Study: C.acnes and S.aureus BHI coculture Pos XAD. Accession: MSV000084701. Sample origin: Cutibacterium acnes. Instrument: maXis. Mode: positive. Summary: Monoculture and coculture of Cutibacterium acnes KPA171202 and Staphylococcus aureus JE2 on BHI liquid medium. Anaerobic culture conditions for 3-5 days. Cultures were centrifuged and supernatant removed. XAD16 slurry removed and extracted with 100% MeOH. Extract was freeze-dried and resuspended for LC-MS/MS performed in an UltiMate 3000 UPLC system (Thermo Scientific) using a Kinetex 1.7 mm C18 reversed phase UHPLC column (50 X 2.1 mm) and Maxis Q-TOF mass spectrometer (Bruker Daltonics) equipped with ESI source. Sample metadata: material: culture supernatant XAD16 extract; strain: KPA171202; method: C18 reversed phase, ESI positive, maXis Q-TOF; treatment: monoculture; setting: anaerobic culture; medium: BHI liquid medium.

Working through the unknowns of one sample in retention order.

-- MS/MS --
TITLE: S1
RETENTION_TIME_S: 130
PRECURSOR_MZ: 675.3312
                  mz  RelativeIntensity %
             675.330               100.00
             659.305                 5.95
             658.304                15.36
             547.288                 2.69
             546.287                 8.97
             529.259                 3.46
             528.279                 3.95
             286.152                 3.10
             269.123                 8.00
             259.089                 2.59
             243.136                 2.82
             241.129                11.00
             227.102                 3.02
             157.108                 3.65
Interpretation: Likely formula C27H46N8O12 ([M+H]+, ion C27H47N8O12+). Likely class: Polypeptides.
Peak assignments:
- 675.330 = C27H47N8O12+ (precursor)
- 658.304 = C27H44N7O12+
- 546.287 = C22H40N7O9+
- 241.129 = C10H17N4O3+
- 157.108 = C6H13N4O+
Candidates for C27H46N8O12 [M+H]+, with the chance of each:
- CC(C)CC(NC(=O)C(CCC(=O)O)NC(=O)C(N)CCCN=C(N)N)C(=O)NC(CCC(=O)O)C(=O)NC(CCC(=O)O)C(=O)O (0.16)
- CCC(C)C(NC(=O)C(CCC(=O)O)NC(=O)C(N)CCCNC(=N)N)C(=O)NC(CCC(=O)O)C(=O)NC(CCC(=O)O)C(=O)O (in silico) (0.05)
- not listed (0.79)

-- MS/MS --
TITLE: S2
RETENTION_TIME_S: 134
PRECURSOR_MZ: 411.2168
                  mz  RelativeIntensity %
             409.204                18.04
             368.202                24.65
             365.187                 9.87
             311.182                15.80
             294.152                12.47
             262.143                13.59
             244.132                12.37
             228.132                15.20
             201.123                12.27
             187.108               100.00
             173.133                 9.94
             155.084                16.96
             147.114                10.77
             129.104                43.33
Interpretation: By mass alone: 173.133 C13H17+.

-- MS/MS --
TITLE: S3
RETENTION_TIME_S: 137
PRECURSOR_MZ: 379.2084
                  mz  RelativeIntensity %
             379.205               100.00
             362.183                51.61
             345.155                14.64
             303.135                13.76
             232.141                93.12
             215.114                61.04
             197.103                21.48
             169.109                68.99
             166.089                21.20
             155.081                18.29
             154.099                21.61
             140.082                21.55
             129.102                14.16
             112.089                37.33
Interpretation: [M+H]+ of C17H26N6O4; probably Arg-Gly-Phe, NC(N)=NCCCC(N)C(=O)NCC(=O)NC(Cc1ccccc1)C(=O)O or a near isomer.
Peak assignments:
- 379.205 = C17H27N6O4+ (precursor)
- 362.183 = C17H24N5O4+
- 215.114 = C8H15N4O3+
- 197.103 = C8H13N4O2+
- 169.109 = C7H13N4O+
- 155.081 = C7H11N2O2+
- 140.082 = C6H10N3O+
- 129.102 = C6H13N2O+
Candidates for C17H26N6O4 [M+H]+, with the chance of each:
- Arg-Gly-Phe, NC(N)=NCCCC(N)C(=O)NCC(=O)NC(Cc1ccccc1)C(=O)O (0.71)
- not listed (0.29)

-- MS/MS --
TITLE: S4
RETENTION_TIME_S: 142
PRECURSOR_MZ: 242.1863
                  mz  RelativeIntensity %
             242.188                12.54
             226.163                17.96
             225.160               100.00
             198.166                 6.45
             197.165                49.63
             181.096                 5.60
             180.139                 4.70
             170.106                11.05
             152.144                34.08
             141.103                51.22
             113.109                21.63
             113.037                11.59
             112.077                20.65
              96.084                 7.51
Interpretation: Tentative composition C12H24N3O2+. A better scan would help confirm this.
Peak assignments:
- 242.188 = C12H24N3O2+ (precursor)
- 225.160 = C12H21N2O2+
- 197.165 = C11H21N2O+
- 141.103 = C7H13N2O+
Candidates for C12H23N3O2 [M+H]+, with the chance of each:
- 3-(4-aminobutyl)-6-(2-methylpropyl)piperazine-2,5-dione, CC(C)CC1NC(=O)C(CCCCN)NC1=O (0.33)
- 3-(4-aminobutyl)-6-[(2S)-butan-2-yl]piperazine-2,5-dione, CCC(C)C1NC(=O)C(CCCCN)NC1=O (in silico) (0.08)
- not listed (0.59)

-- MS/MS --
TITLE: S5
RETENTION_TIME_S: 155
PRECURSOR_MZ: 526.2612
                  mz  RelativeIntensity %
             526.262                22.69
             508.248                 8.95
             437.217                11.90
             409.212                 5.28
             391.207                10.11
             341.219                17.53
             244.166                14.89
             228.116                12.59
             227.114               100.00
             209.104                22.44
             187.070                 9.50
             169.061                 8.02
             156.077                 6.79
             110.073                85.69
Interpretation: [M+H]+ of C22H35N7O8; a weak lead is CC(C)CC(NC(=O)CNC(=O)C(N)CCC(=O)O)C(=O)NC(Cc1cnc[nH]1)C(=O)NC(C)C(=O)O or something close to it.
Peak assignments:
- 526.262 = C22H36N7O8+ (precursor)
- 508.248 = C22H34N7O7+
- 244.166 = C11H22N3O3+
- 209.104 = C11H15NO3+•
- 169.061 = C7H9N2O3+
Candidates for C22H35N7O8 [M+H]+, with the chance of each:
- CC(C)CC(NC(=O)CNC(=O)C(N)CCC(=O)O)C(=O)NC(Cc1cnc[nH]1)C(=O)NC(C)C(=O)O (0.24)
- CCC(C)C(NC(=O)CNC(=O)C(N)CCC(=O)O)C(=O)NC(Cc1cnc[nH]1)C(=O)NC(C)C(=O)O (in silico) (0.03)
- not listed (0.73)

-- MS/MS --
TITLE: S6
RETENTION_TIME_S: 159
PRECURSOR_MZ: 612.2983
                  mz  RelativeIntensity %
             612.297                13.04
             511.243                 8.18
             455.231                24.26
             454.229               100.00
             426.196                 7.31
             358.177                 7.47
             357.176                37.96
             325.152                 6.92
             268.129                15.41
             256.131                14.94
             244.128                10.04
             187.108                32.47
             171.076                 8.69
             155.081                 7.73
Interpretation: Tentative composition C26H42N7O10+.
Peak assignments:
- 612.297 = C26H42N7O10+ (precursor)
- 454.229 = C20H32N5O7+
- 426.196 = C18H28N5O7+
- 244.128 = C10H18N3O4+
- 171.076 = C7H11N2O3+
- 155.081 = C7H11N2O2+

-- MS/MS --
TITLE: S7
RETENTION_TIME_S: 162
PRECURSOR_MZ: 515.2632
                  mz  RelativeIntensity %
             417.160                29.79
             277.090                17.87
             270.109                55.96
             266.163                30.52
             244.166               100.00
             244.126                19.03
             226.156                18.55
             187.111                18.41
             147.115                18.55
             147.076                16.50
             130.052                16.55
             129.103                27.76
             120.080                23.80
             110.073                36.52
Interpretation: By mass alone: 120.080 C8H10N+.

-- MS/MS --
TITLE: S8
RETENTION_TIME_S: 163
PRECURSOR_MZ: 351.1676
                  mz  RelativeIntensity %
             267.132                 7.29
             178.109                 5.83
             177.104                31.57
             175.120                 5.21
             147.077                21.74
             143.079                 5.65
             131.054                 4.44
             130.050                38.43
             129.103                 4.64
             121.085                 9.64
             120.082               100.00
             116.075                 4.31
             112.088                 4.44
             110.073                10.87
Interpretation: The ion is C16H23N4O5+.

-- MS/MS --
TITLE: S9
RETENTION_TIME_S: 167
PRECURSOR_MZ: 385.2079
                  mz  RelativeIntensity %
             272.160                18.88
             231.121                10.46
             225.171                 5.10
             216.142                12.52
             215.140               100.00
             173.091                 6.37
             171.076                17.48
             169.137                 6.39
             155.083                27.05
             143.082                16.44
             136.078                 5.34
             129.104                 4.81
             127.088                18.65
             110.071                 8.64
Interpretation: Tentative composition C17H29N4O6+.
Peak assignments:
- 272.160 = C12H22N3O4+
- 231.121 = C11H19O5+
- 225.171 = C11H21N4O+
- 215.140 = C13H17N3+•
- 173.091 = C7H13N2O3+
- 171.076 = C7H11N2O3+
- 110.071 = C5H8N3+

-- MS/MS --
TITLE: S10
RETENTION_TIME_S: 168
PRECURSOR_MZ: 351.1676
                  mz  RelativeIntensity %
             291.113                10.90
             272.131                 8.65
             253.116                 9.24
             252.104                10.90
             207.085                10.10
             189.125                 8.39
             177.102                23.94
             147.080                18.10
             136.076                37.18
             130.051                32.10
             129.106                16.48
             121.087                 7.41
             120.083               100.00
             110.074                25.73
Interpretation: The ion is C16H23N4O5+. A better scan would help confirm this. Much of the strong signal is not assigned to this ion.

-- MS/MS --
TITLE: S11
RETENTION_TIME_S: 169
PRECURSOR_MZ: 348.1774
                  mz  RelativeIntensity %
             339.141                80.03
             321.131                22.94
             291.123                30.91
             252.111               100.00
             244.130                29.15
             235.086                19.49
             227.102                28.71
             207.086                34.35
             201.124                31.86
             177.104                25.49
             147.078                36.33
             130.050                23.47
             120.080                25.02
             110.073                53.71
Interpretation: By mass alone: 130.050 C5H8NO3+, 120.080 C8H10N+.

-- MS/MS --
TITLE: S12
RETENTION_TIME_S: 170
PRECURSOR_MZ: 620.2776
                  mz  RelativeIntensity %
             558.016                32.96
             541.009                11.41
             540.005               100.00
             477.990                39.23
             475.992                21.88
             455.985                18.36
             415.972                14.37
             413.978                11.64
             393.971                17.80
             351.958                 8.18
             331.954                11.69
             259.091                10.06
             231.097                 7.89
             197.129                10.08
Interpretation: The ion is C25H42N5O13+. A better scan would help confirm this. Much of the strong signal is not assigned to this ion.

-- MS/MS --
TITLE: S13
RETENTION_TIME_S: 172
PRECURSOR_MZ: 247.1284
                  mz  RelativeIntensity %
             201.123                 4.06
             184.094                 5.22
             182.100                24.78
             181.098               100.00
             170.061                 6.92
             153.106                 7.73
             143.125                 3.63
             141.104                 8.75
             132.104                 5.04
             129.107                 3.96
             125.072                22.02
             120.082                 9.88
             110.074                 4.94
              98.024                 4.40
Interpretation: The ion is C10H19N2O5+. A better scan would help confirm this.

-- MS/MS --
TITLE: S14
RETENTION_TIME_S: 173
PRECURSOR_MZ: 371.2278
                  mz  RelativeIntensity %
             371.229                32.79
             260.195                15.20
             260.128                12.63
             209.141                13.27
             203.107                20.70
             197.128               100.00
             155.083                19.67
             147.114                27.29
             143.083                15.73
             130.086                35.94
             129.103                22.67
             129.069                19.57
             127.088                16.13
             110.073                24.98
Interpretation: Likely formula C17H30N4O5 ([M+H]+, ion C17H31N4O5+).
Peak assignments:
- 371.229 = C17H31N4O5+ (precursor)
- 260.195 = C12H26N3O3+
- 260.128 = C15H18NO3+
- 209.141 = C12H19NO2+•
- 197.128 = C10H17N2O2+
- 130.086 = C6H12NO2+
- 129.069 = C10H9+
Candidates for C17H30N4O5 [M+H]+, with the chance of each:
- Pyroglutamylisoleucyllysine, CCC(C)C(NC(=O)C1CCC(=O)N1)C(=O)NC(CCCCN)C(=O)O (0.11)
- PyroGlu-Leu-Lys, CC(C)CC(NC(=O)C1CCC(=O)N1)C(=O)NC(CCCCN)C(=O)O (0.11)
- not listed (0.78)

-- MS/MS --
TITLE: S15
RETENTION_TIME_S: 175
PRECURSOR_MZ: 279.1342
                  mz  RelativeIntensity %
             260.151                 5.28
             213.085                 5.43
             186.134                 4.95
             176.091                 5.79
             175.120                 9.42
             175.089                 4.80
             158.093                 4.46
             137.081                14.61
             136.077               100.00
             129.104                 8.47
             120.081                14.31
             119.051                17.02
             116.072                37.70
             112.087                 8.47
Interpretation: Tentative composition C14H19N2O4+. A better scan would help confirm this.

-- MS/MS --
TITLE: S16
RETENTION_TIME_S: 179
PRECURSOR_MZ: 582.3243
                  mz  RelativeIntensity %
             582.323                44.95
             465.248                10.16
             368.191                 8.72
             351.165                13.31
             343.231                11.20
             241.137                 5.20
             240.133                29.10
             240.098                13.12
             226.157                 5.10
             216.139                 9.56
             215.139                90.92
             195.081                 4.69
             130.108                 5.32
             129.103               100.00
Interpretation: Likely formula C26H43N7O8 ([M+H]+, ion C26H44N7O8+). Likely class: Polypeptides.
Peak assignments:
- 582.323 = C26H44N7O8+ (precursor)
- 368.191 = C16H26N5O5+
- 351.165 = C16H23N4O5+
- 240.133 = C11H18N3O3+
- 215.139 = C10H19N2O3+
- 195.081 = C14H11O+

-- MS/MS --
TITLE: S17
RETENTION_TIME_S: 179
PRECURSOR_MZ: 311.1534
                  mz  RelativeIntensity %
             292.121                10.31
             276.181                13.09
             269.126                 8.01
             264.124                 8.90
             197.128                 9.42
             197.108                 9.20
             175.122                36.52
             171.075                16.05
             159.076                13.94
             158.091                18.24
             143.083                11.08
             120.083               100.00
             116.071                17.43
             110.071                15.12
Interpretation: By mass alone: 159.076 C6H11N2O3+, 158.091 C6H12N3O2+, 116.071 C5H10NO2+.

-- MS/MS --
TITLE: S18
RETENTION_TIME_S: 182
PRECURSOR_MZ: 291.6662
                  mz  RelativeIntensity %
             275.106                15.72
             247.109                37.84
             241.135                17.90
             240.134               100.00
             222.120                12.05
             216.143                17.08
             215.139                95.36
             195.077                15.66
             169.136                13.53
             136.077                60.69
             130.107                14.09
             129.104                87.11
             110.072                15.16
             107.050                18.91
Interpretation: No annotation.

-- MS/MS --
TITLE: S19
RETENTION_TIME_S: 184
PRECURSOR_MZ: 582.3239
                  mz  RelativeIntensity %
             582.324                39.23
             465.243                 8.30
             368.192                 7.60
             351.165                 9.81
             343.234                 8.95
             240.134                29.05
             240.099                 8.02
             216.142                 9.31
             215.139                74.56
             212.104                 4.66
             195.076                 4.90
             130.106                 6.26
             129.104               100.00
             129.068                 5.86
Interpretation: Likely formula C26H43N7O8 ([M+H]+, ion C26H44N7O8+). Likely class: Polypeptides.
Peak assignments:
- 582.324 = C26H44N7O8+ (precursor)
- 465.243 = C21H33N6O6+
- 368.192 = C16H26N5O5+
- 351.165 = C16H23N4O5+
- 343.234 = C16H31N4O4+
- 240.134 = C11H18N3O3+
- 240.099 = C11H10N7+
- 215.139 = C10H19N2O3+
- 195.076 = C9H11N2O3+

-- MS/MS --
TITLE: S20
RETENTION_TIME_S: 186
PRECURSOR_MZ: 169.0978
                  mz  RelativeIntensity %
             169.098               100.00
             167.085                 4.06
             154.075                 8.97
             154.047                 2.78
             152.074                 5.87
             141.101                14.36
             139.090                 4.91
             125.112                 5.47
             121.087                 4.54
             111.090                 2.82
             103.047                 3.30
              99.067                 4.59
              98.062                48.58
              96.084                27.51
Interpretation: The ion is C8H13N2O2+. A better scan would help confirm this.

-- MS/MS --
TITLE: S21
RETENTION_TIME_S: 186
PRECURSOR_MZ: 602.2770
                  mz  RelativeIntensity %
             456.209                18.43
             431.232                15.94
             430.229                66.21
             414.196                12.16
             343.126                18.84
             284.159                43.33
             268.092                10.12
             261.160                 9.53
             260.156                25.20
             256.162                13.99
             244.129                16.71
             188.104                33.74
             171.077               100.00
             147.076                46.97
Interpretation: Likely formula C24H39N7O11 ([M+H]+, ion C24H40N7O11+). Likely class: Carboxylic acids and derivatives.
Peak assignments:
- 456.209 = C19H30N5O8+
- 256.162 = C7H22N5O5+
- 147.076 = C5H11N2O3+

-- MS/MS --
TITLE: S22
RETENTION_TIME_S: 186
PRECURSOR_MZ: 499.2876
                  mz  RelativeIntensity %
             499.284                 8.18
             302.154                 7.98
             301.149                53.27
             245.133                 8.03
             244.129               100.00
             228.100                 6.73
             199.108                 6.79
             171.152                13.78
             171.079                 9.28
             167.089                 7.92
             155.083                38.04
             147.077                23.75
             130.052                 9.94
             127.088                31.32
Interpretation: Likely formula C22H38N6O7 ([M+H]+, ion C22H39N6O7+). Likely class: Polypeptides.
Peak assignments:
- 499.284 = C22H39N6O7+ (precursor)
- 301.149 = C12H21N4O5+
- 244.129 = C10H18N3O4+
- 228.100 = C14H14NO2+
- 199.108 = C9H15N2O3+
- 171.079 = C12H11O+
Candidates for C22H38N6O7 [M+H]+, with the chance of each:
- CC(C)C(N)C(=O)NC(C(=O)NCC(=O)N1CCCC1C(=O)NC(CCC(N)=O)C(=O)O)C(C)C (in silico) (0.17)
- not listed (0.83)

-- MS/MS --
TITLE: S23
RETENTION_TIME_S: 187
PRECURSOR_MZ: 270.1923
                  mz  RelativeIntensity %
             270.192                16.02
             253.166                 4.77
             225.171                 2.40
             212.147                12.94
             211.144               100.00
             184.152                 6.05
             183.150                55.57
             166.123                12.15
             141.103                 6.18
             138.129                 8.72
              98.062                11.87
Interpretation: [M+H]+ of C12H23N5O2; a weak lead is cyclo(L-Leu-Arg), CC(C)CC1NC(=O)C(CCCNC(=N)N)NC1=O or something close to it. Likely class: Carboxylic acids and derivatives. A better scan would help confirm this.
Peak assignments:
- 270.192 = C12H24N5O2+ (precursor)
- 253.166 = C12H21N4O2+
- 211.144 = C11H19N2O2+
- 183.150 = C10H19N2O+
Candidates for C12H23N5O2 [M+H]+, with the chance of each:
- cyclo(L-Leu-Arg), CC(C)CC1NC(=O)C(CCCNC(=N)N)NC1=O (0.54)
- CCC(C)C1NC(=O)C(CCCNC(=N)N)NC1=O (in silico) (0.04)
- not listed (0.42)

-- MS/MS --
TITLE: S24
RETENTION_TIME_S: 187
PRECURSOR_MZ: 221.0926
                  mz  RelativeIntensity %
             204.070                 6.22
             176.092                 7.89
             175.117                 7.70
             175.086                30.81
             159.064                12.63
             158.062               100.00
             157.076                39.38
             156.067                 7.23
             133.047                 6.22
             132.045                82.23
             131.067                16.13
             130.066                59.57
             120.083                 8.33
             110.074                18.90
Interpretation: Likely formula C11H12N2O3 ([M+H]+, ion C11H13N2O3+). Likely class: Indoles and derivatives. A better scan would help confirm this.
Peak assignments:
- 175.086 = C10H11N2O+
- 157.076 = C10H9N2+
- 132.045 = C8H6NO+
- 130.066 = C9H8N+
Candidates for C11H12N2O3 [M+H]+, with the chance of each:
- Oxindolylalanine, NC(CC1C(=O)Nc2ccccc21)C(=O)O (0.35)
- 2-amino-3-(3-hydroxyindol-3-yl)propanoic acid, NC(CC1(O)C=Nc2ccccc21)C(=O)O (0.05)
- 2-(3-amino-2-oxo-3,4-dihydro-1H-quinolin-4-yl)acetic acid, NC1C(=O)Nc2ccccc2C1CC(=O)O (0.04)
- not listed (0.56)

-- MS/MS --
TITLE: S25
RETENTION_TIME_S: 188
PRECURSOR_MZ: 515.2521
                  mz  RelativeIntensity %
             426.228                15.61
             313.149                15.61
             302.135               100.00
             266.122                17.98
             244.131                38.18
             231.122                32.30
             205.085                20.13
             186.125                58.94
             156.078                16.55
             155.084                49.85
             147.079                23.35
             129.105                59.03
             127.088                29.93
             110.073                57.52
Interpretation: By mass alone: 155.084 C12H11+.

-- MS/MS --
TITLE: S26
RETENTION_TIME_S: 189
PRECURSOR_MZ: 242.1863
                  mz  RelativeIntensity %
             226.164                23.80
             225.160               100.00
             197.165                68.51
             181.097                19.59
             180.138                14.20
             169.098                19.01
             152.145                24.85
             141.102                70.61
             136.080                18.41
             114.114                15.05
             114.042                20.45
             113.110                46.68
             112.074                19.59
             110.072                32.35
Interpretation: Likely formula C12H23N3O2 ([M+H]+, ion C12H24N3O2+).
Peak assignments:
- 225.160 = C12H21N2O2+
- 197.165 = C11H21N2O+
- 180.138 = C11H18NO+
- 169.098 = C8H13N2O2+
- 141.102 = C7H13N2O+
Candidates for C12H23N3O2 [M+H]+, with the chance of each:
- 3-(4-aminobutyl)-6-(2-methylpropyl)piperazine-2,5-dione, CC(C)CC1NC(=O)C(CCCCN)NC1=O (0.25)
- 3-(4-aminobutyl)-6-[(2S)-butan-2-yl]piperazine-2,5-dione, CCC(C)C1NC(=O)C(CCCCN)NC1=O (in silico) (0.06)
- not listed (0.69)

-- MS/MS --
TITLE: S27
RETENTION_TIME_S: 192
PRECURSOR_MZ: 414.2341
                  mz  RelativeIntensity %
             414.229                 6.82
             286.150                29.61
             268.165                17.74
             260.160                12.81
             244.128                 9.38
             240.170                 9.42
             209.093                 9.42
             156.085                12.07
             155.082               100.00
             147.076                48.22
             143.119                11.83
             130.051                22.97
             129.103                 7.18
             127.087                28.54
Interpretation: The ion is C18H32N5O6+.

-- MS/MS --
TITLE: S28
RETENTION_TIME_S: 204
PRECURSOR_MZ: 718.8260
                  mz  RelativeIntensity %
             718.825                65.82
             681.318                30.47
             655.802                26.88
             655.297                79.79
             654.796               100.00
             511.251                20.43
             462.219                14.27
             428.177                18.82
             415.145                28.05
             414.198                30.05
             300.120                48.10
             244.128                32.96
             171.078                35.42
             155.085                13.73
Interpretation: By mass alone: 155.085 C12H11+.

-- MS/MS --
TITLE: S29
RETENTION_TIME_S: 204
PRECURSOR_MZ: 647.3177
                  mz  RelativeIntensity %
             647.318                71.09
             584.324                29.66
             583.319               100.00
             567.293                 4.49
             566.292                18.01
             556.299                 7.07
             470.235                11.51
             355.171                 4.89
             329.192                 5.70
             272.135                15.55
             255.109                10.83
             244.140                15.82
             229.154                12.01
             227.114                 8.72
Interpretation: Tentative composition C26H47N8O9S+.
Peak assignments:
- 647.318 = C26H47N8O9S+ (precursor)
- 272.135 = C10H18N5O4+
- 244.140 = C9H18N5O3+
- 229.154 = C11H21N2O3+
- 227.114 = C9H15N4O3+
